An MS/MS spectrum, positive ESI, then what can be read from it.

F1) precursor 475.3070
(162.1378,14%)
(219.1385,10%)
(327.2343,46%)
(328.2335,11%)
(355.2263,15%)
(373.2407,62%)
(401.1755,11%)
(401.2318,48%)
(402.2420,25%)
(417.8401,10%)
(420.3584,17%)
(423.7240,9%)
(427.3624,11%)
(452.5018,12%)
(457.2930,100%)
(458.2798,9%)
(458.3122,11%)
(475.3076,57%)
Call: Best ion formula, uncertain: C28H43O6+. Confidence 0.60. tR 500 s.
Annotated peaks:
- 219.1385 C14H19O2+
- 327.2343 C22H31O2+
- 355.2263 C23H31O3+
- 373.2407 C23H33O4+
- 401.2318 C24H33O5+
- 457.2930 C28H41O5+
- 475.3076 C28H43O6+ precursor

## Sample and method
Species: Citrus sinensis
Mass spectrometer: maXis 4G
Preparation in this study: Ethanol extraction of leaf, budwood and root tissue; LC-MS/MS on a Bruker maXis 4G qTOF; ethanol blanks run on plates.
Sample metadata: extract: ethanol; strain: Hamlin scion; setting: orchard grove; health: Survivor; disease rating: 1; genotype: rootstock Swingle; material: Budwood
Dataset: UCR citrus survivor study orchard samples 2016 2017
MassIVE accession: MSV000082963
